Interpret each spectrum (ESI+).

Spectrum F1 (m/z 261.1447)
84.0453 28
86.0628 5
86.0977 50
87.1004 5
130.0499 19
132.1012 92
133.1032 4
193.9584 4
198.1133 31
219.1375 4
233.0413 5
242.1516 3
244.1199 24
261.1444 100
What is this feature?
Mass differences fit NH3 to 244.1199. Tentatively gamma-Glutamylleucine, CC(C)CC(NC(=O)CCC(N)C(=O)O)C(=O)O or a related isomer (C11H20N2O5, [M+H]+). Likely class: Carboxylic acids and derivatives. Estimated probability 0.54. RT = 2.3 min.
Candidates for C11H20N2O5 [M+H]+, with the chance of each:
  gamma-Glutamylleucine, CC(C)CC(NC(=O)CCC(N)C(=O)O)C(=O)O (0.54)
  gamma-Glu-Ile, CCC(C)C(NC(=O)CCC(N)C(=O)O)C(=O)O (0.15)
  2-[[(4S)-4-amino-4-carboxybutanoyl]amino]hexanoic acid, CCCCC(NC(=O)CCC(N)C(=O)O)C(=O)O (0.08)
  none of these (0.23)

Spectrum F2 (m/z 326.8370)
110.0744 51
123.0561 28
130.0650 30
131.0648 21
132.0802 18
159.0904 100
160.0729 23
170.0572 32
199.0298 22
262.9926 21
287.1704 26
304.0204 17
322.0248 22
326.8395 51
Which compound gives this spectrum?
By mass alone: 123.0561 C6H7N2O+. RT = 2.5 min

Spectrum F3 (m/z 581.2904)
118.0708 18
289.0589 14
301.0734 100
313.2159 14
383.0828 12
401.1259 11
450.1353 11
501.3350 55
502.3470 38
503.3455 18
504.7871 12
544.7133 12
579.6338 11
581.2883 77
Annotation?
Mass differences fit SO3 to 501.3350. RT = 2.8 min

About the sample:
Organism or sample type: Homo sapiens
Instrument: maXis 4G
Preparation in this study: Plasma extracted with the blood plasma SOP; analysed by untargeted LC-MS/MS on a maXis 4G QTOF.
Material: blood plasma
Clinical group: healthy
Dataset: Nobel twin study blood plasma
Keywords: blood, serum, twins, NAFLD, Cirrhosis
MassIVE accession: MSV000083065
